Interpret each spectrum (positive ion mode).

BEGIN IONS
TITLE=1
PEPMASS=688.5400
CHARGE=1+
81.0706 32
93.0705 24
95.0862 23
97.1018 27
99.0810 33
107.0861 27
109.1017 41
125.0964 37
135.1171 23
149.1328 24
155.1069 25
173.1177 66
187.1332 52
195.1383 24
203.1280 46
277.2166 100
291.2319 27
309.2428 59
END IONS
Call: Low-mass fragments fit 149.1328 C11H17+, 135.1171 C10H15+, 125.0964 C8H13O+, 109.1017 C8H13+, 107.0861 C8H11+, 99.0810 C6H11O+, 97.1018 C7H13+, 95.0862 C7H11+, 93.0705 C7H9+, 81.0706 C6H9+. Formula candidates: C38H74NO9+, score 0.18. Retention 9.9 min.

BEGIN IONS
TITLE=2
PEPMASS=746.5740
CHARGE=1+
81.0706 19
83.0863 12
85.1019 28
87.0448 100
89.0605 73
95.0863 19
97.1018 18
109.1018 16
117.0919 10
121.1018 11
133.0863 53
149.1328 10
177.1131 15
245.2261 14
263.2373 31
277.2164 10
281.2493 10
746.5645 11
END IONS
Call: Low-mass fragments fit 149.1328 C11H17+, 133.0863 C6H13O3+, 121.1018 C9H13+, 117.0919 C6H13O2+, 109.1018 C8H13+, 97.1018 C7H13+, 95.0863 C7H11+, 89.0605 C4H9O2+, 87.0448 C4H7O2+, 85.1019 C6H13+, 83.0863 C6H11+, 81.0706 C6H9+. Retention 9.9 min.

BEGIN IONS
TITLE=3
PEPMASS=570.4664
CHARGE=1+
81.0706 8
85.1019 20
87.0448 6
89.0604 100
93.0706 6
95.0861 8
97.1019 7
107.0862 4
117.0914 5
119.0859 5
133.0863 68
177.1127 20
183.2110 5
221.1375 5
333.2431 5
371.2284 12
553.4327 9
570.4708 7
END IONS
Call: Low-mass fragments fit 133.0863 C6H13O3+, 117.0914 C6H13O2+, 97.1019 C7H13+, 95.0861 C7H11+, 93.0706 C7H9+, 89.0604 C4H9O2+, 87.0448 C4H7O2+, 85.1019 C6H13+, 81.0706 C6H9+. Retention 9.9 min.

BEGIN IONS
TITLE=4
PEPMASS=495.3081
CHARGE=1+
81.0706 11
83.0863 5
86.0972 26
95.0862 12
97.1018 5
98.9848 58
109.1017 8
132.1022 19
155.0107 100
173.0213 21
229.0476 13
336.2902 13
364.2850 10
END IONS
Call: Low-mass fragments fit 132.1022 C6H14NO2+, 109.1017 C8H13+, 97.1018 C7H13+, 95.0862 C7H11+, 86.0972 C5H12N+, 83.0863 C6H11+, 81.0706 C6H9+. Retention 9.9 min.

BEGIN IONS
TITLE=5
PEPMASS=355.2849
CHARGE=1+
81.0706 100 C6H9+
83.0862 33 C6H11+
93.0705 27 C7H9+
95.0861 100 C7H11+
97.1018 25 C7H13+
107.0860 26 C8H11+
109.1017 68 C8H13+
121.1015 41 C9H13+
123.1172 41 C9H15+
133.1015 31 C10H13+
135.1171 26 C10H15+
147.1171 26 C11H15+
149.1328 26 C11H17+
161.1327 36 C12H17+ (loss of C9H22O4)
163.1483 25 C12H19+ (loss of C9H20O4)
245.2267 84 C18H29+ (loss of C3H10O4)
263.2372 85 C18H31O+ (loss of C3H8O3)
337.2741 66 C21H37O3+ (loss of H2O)
END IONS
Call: C21H39O4+; most likely C21H38O4 as [M+H]+. No structure assigned. Estimated probability 0.96. Retention 10.0 min.

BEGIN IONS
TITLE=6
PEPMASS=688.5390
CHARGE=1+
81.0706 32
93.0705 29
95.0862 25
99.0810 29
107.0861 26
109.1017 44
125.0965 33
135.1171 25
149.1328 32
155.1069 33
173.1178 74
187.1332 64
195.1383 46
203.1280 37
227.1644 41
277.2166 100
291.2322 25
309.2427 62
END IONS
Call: Low-mass fragments fit 149.1328 C11H17+, 135.1171 C10H15+, 125.0965 C8H13O+, 109.1017 C8H13+, 107.0861 C8H11+, 99.0810 C6H11O+, 95.0862 C7H11+, 93.0705 C7H9+, 81.0706 C6H9+. Formula candidates: C38H74NO9+, score 0.25. Retention 10.0 min.

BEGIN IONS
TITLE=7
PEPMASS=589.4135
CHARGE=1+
81.0722 9
409.3473 100 C29H45O+ (loss of C6H12O6)
427.3580 11 C29H47O2+ (loss of C6H10O5)
END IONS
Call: C35H57O7+; most likely C35H56O7 as [M+H]+. No structure assigned. This scan alone may not settle the call. Estimated probability 0.82. Retention 10.0 min.
Candidates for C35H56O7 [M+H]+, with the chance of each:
- 0.32 CCC(C=CC(C)C1CCC2C3C(=O)C=C4CC(OC5OC(CO)C(O)C(O)C5O)CCC4(C)C3CCC12C)C(C)C
- 0.04 COC12CC=C3C(=CCC4(C)C3CCC4C(C)C=CC(C)C(C)C)C1(C)CCC(OC1OC(CO)C(O)C(O)C1O)C2
- 0.64 none of these

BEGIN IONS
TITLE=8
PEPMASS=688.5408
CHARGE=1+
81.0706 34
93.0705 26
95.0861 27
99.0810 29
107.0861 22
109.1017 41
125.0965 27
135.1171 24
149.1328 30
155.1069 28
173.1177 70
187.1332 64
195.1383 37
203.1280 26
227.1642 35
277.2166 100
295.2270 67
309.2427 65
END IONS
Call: Low-mass fragments fit 149.1328 C11H17+, 135.1171 C10H15+, 125.0965 C8H13O+, 109.1017 C8H13+, 107.0861 C8H11+, 99.0810 C6H11O+, 95.0861 C7H11+, 93.0705 C7H9+, 81.0706 C6H9+. Retention 10.1 min.

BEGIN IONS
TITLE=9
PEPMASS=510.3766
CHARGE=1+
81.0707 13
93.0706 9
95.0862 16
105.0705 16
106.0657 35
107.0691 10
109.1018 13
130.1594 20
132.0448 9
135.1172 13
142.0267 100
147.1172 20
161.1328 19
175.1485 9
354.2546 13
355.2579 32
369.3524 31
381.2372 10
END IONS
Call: Low-mass fragments fit 161.1328 C12H17+, 147.1172 C11H15+, 135.1172 C10H15+, 130.1594 C8H20N+, 109.1018 C8H13+, 106.0657 C7H8N+, 105.0705 C8H9+, 95.0862 C7H11+, 93.0706 C7H9+, 81.0707 C6H9+. Retention 10.1 min.

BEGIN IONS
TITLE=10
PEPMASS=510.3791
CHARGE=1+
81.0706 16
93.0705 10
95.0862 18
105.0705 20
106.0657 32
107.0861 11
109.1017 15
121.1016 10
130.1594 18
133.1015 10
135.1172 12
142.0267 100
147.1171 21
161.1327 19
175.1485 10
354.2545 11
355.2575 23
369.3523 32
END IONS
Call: Low-mass fragments fit 161.1327 C12H17+, 147.1171 C11H15+, 135.1172 C10H15+, 133.1015 C10H13+, 130.1594 C8H20N+, 121.1016 C9H13+, 109.1017 C8H13+, 107.0861 C8H11+, 106.0657 C7H8N+, 105.0705 C8H9+, 95.0862 C7H11+, 93.0705 C7H9+, 81.0706 C6H9+. Retention 10.1 min.

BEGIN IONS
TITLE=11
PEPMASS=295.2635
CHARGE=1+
81.0706 78 C6H9+
83.0863 72 C6H11+
93.0706 30 C7H9+
95.0862 76 C7H11+
97.1018 70 C7H13+ (loss of C12H22O2)
107.0861 29 C8H11+ (loss of C11H24O2)
109.1017 54 C8H13+ (loss of C11H22O2)
111.1174 30 C8H15+ (loss of C11H20O2)
119.0860 33 C9H11+ (loss of C10H24O2)
121.1016 43 C9H13+ (loss of C10H22O2)
123.1173 30 C9H15+ (loss of C10H20O2)
133.1015 47 C10H13+ (loss of C9H22O2)
135.1172 31 C10H15+ (loss of C9H20O2)
147.1171 39 C11H15+ (loss of C8H20O2)
149.1328 32 C11H17+ (loss of C8H18O2)
161.1329 34 C12H17+ (loss of C7H18O2)
245.2268 100 C18H29+ (loss of CH6O2)
263.2373 83 C18H31O+ (loss of CH4O)
END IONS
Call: Tentatively the lipid FA 18:1;O methyl ester (C19H36O3, [M+H-H2O]+). Estimated probability 0.64. Retention 10.2 min.

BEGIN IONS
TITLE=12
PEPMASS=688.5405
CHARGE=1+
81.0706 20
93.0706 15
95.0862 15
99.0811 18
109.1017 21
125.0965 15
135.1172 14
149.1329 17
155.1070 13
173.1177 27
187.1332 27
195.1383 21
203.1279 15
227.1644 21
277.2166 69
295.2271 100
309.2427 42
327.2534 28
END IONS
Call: Low-mass fragments fit 149.1329 C11H17+, 135.1172 C10H15+, 125.0965 C8H13O+, 109.1017 C8H13+, 99.0811 C6H11O+, 95.0862 C7H11+, 93.0706 C7H9+, 81.0706 C6H9+. Retention 10.2 min.

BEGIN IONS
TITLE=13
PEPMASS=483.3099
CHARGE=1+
81.0706 4 C6H9+
83.0863 6 C6H11+
95.0861 5 C7H11+
97.1018 7 C7H13+
98.9848 45 H4O4P+
115.0371 61
155.0107 100 C3H8O5P+
173.0213 14 C3H10O6P+
229.0476 13 C6H14O7P+
363.3739 8
391.3192 6
396.3466 6
END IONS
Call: Tentatively the lipid LPG O-17:1 (C23H47O8P, [M+H]+). Estimated probability 0.52. Retention 10.2 min.

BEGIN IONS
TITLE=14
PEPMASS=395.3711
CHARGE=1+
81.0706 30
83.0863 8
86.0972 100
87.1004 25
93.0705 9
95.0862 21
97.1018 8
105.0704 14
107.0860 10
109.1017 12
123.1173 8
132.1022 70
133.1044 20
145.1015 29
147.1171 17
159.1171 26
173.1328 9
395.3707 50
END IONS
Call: Low-mass fragments fit 173.1328 C13H17+, 159.1171 C12H15+, 147.1171 C11H15+, 145.1015 C11H13+, 132.1022 C6H14NO2+, 123.1173 C9H15+, 109.1017 C8H13+, 107.0860 C8H11+, 105.0704 C8H9+, 97.1018 C7H13+, 95.0862 C7H11+, 93.0705 C7H9+, 86.0972 C5H12N+, 83.0863 C6H11+, 81.0706 C6H9+. Retention 10.3 min.

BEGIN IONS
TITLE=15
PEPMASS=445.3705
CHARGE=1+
81.0706 8 C6H9+
83.0862 11 C6H11+
95.0861 8 C7H11+
97.1018 7 C7H13+
109.1017 6 C8H13+
111.1174 4 C8H15+
144.0811 4
149.0963 11 C10H13O+
163.1120 7 C11H15O+
165.0913 100 C10H13O2+
177.0913 7 C11H13O2+
191.1068 9 C12H15O2+
203.1069 6 C13H15O2+
205.1226 15 C13H17O2+
231.1382 5 C15H19O2+
427.3579 11 C29H47O2+ (loss of H2O)
END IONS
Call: C29H49O3+; most likely C29H48O3 as [M+H]+. No structure assigned. Estimated probability 0.73. Retention 10.5 min.
Candidates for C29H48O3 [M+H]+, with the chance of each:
- 0.09 Cc1c(C)c2c(c(C)c1O)CC(=O)C(C)(CCCC(C)CCCC(C)CCCC(C)C)O2
- 0.07 Cc1c(C)c2c(c(C)c1O)CCC(C)(CCCC(C)CCCC(C)CCCC1(C)CO1)O2 (in silico)
- 0.03 Cc1c(C)c2c(c(C)c1O)CCC(C)(CCCC(C)CCCC(C)CCC1OC1(C)C)O2 (in silico)
- 0.81 none of these

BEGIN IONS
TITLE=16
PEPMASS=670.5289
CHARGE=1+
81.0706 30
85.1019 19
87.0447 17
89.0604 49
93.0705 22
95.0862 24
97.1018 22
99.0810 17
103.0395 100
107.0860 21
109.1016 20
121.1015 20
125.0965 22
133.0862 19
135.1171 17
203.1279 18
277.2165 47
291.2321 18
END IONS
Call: Low-mass fragments fit 135.1171 C10H15+, 125.0965 C8H13O+, 121.1015 C9H13+, 109.1016 C8H13+, 107.0860 C8H11+, 103.0395 C4H7O3+, 99.0810 C6H11O+, 97.1018 C7H13+, 95.0862 C7H11+, 93.0705 C7H9+, 89.0604 C4H9O2+, 87.0447 C4H7O2+, 85.1019 C6H13+, 81.0706 C6H9+. Formula candidates: C38H72NO8+, score 0.21. Retention 10.6 min.

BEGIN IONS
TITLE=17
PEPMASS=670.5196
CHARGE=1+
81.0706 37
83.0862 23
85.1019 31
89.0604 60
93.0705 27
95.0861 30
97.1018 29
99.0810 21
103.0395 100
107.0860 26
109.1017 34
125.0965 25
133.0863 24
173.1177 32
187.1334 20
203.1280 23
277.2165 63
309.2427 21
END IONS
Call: Low-mass fragments fit 133.0863 C6H13O3+, 125.0965 C8H13O+, 109.1017 C8H13+, 107.0860 C8H11+, 103.0395 C4H7O3+, 99.0810 C6H11O+, 97.1018 C7H13+, 95.0861 C7H11+, 93.0705 C7H9+, 89.0604 C4H9O2+, 85.1019 C6H13+, 83.0862 C6H11+, 81.0706 C6H9+. Retention 10.6 min.

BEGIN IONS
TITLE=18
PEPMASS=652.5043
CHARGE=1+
81.0706 17 C6H9+
83.0863 21 C6H11+
87.0448 15 C4H7O2+
89.0604 37
95.0862 16 C7H11+
97.1018 27 C7H13+
103.0396 100 C4H7O3+
103.0759 9 C5H11O2+
109.1017 11 C8H13+
111.1173 12 C8H15+
117.0914 5 C6H13O2+
123.1173 6 C9H15+
125.0965 6 C8H13O+
131.0706 6 C6H11O3+
133.0862 20
147.0654 11 C6H11O4+
177.1127 7
235.1177 5 C10H19O6+
END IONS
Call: C34H70NO10+; most likely C34H66O10 as [M+NH4]+. No structure assigned. Estimated probability 0.86. Retention 10.7 min.
Candidates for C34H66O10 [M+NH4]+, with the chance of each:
- 0.21 CCCCCCCCC=CCCCCCCCCOCCOCCOCCOCCOCCOCCOCCOCC(=O)O (in silico)
- 0.79 none of these

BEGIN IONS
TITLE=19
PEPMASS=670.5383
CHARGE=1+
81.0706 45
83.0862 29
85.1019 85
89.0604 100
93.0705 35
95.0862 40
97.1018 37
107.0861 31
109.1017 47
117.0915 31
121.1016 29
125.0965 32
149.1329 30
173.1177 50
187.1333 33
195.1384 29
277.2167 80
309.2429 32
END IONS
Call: Low-mass fragments fit 149.1329 C11H17+, 125.0965 C8H13O+, 121.1016 C9H13+, 117.0915 C6H13O2+, 109.1017 C8H13+, 107.0861 C8H11+, 97.1018 C7H13+, 95.0862 C7H11+, 93.0705 C7H9+, 89.0604 C4H9O2+, 85.1019 C6H13+, 83.0862 C6H11+, 81.0706 C6H9+. Retention 10.7 min.

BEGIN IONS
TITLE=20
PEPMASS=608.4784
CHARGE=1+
81.0706 17 C6H9+
83.0863 18 C6H11+
87.0447 16 C4H7O2+
89.0604 38
95.0862 18 C7H11+
97.1018 24 C7H13+
103.0396 100 C4H7O3+
103.0759 15 C5H11O2+
109.1017 13 C8H13+
111.1174 14 C8H15+
123.1172 5 C9H15+
131.0706 7 C6H11O3+
133.0863 22
145.0287 14 C9H5O2+
147.0654 9 C6H11O4+
177.0550 48 C10H9O3+
177.1125 8
178.0583 18
END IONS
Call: Best ion formula, uncertain: C32H66NO9+. Estimated probability 0.71. Retention 10.7 min.
Candidates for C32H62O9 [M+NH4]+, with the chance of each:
- 0.21 CCCCCCCCC=CCCCCCCCCOCCOCCOCCOCCOCCOCCOCC(=O)O (in silico)
- 0.79 none of these

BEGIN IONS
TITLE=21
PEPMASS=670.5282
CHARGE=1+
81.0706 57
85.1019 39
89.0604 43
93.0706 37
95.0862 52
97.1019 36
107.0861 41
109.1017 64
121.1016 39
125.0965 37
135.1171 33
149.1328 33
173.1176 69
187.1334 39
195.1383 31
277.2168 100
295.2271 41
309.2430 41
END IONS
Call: Low-mass fragments fit 149.1328 C11H17+, 135.1171 C10H15+, 125.0965 C8H13O+, 121.1016 C9H13+, 109.1017 C8H13+, 107.0861 C8H11+, 97.1019 C7H13+, 95.0862 C7H11+, 93.0706 C7H9+, 89.0604 C4H9O2+, 85.1019 C6H13+, 81.0706 C6H9+. Formula candidates: C38H72NO8+, score 0.39. Retention 10.7 min.

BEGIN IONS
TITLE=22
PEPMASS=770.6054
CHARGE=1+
81.0707 13 C6H9+
83.0863 23 C6H11+
85.1019 8 C6H13+
87.0447 8 C4H7O2+
89.0604 100
95.0862 14 C7H11+
97.1019 26 C7H13+
109.1018 12 C8H13+
111.1175 13 C8H15+
117.0916 11 C6H13O2+
123.1172 5 C9H15+
125.1327 6 C9H17+
133.0863 56
177.1126 19
END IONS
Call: Best ion formula, uncertain: C42H86NNaO7P+. This spectrum alone may not be enough to confirm it. Estimated probability 0.58. Retention 10.7 min.

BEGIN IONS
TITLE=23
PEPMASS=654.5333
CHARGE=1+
81.0707 100 C6H9+
93.0706 45 C7H9+
95.0862 98 C7H11+
97.1018 38 C7H13+
107.0861 49 C8H11+
109.1017 60 C8H13+
119.0860 29 C9H11+
121.1016 43 C9H13+
123.1173 32 C9H15+
125.0966 44 C8H13O+
133.1015 32 C10H13+
135.1171 34 C10H15+
147.1171 34 C11H15+
161.1329 31 C12H17+
277.2169 55 C18H29O2+
293.2483 29 C19H33O2+
309.2428 31 C19H33O3+
601.4836 30 C38H65O5+ (loss of 2 H2O + NH3)
END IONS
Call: C38H72NO7+; most likely C38H68O7 as [M+NH4]+. No structure assigned. Estimated probability 0.75. Retention 10.8 min.

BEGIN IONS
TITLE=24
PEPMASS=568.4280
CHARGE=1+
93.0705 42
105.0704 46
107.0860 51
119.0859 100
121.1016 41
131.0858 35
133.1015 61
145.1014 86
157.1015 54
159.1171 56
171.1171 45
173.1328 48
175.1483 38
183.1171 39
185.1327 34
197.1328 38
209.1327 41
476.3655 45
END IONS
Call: Low-mass fragments fit 173.1328 C13H17+, 171.1171 C13H15+, 159.1171 C12H15+, 157.1015 C12H13+, 145.1014 C11H13+, 133.1015 C10H13+, 131.0858 C10H11+, 121.1016 C9H13+, 119.0859 C9H11+, 107.0860 C8H11+, 105.0704 C8H9+, 93.0705 C7H9+. Formula candidates: C36H59NO2P+, score 0.13. Retention 10.8 min.

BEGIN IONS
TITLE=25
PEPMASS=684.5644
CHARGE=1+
83.0863 16 C6H11+
85.1019 49 C6H13+
87.0448 13 C4H7O2+
89.0604 100
97.1019 23 C7H13+
99.1175 8 C7H15+
111.1174 13 C8H15+
117.0915 31 C6H13O2+
125.1328 5 C9H17+
131.1070 5 C7H15O2+
133.0863 29
161.1171 6 C8H17O3+
177.1127 15
221.1389 4
269.2844 5 C18H37O+
313.3105 14 C20H41O2+
357.3371 8 C22H45O3+
END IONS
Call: Tentatively CCCCCCCCCCCCCCCCCCOCCOCCOCCOCCOCCOCCOCCOCCOCCO or a related isomer (C36H74O10, [M+NH4]+). Estimated probability 0.52. Retention 10.9 min.

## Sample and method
Sample origin: Mus musculus
Mass spectrometer: Q Exactive
Preparation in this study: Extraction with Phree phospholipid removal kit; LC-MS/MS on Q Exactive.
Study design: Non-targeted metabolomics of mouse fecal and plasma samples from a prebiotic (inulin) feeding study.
Material: feces
Treatment: inulin prebiotic
Extract: Phree phospholipid removal kit
Title: Plasma and Fecal Samples
MassIVE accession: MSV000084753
